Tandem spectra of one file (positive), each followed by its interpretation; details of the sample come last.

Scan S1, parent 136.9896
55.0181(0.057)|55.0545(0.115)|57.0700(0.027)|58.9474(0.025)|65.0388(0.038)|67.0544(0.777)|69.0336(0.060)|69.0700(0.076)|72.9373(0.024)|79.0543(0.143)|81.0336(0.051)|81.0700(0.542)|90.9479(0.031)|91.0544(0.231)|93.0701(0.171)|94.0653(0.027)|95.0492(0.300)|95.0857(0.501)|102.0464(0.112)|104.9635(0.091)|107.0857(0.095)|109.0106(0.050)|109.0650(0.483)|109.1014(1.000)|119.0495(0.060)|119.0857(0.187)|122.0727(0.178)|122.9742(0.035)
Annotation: Small ions: 55.0181 C3H3O+. Retention time: 781 s.

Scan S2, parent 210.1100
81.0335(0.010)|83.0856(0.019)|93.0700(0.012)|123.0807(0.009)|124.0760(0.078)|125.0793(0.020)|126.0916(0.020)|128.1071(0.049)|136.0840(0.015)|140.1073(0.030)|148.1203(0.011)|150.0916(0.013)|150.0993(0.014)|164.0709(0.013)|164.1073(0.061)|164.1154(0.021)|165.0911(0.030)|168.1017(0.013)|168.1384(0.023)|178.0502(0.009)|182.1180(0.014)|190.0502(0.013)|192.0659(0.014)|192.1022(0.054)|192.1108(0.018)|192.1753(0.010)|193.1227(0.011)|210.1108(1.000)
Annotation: The ion is C9H17NNaO3+. This ion alone may not settle the call. Retention time: 781 s.

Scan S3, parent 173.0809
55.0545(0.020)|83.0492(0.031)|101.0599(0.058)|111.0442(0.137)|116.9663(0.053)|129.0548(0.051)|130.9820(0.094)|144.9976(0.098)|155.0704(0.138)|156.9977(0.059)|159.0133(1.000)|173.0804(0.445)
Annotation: The ion is C8H13O4+. Possibly formed in the source. Much of the strong signal is not assigned to this ion. Retention time: 782 s.

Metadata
Acquired on: Q Exactive HF
Extract: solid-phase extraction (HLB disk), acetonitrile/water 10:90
Setting: river, Luxembourg monitoring
Material: river surface water
Method: LC-HRMS Q Exactive HF, positive mode
Study: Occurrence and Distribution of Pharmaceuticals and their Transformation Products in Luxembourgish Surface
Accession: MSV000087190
